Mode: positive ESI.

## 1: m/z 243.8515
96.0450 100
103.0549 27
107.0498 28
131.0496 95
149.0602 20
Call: No confident match or formula. Eluted at 7.4 min.

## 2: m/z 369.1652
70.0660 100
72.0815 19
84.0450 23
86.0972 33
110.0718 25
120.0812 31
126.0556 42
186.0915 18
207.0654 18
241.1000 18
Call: Best ion formula, uncertain: C17H25N2O7+. Another ion of the same compound would help confirm this. Estimated probability 0.75. Eluted at 7.4 min.
Fragment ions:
70.0660 C4H8N+
72.0815 C4H10N+
84.0450 C4H6NO+
86.0972 C5H12N+
120.0812 C8H10N+
126.0556 C6H8NO2+
186.0915 C12H12NO+
207.0654 C11H11O4+

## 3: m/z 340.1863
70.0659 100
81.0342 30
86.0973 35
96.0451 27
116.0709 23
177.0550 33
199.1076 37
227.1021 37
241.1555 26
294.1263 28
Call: By mass alone: 116.0709 C5H10NO2+, 96.0451 C5H6NO+, 86.0973 C5H12N+, 81.0342 C5H5O+, 70.0659 C4H8N+. Commonly read as 86.0973 (leucine or isoleucine immonium), 70.0659 (proline immonium), though other structures fit. Eluted at 7.4 min.

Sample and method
Source given for the study: cereal vinegar sediment (food)
Mass spectrometer: Q Exactive HF-X
Study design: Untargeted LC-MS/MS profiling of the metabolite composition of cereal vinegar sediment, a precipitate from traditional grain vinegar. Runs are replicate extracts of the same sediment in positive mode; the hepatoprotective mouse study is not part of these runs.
Extract: 80% methanol
Method: positive mode, HSS T3, Q Exactive HF-X
Material: cereal vinegar sediment
Data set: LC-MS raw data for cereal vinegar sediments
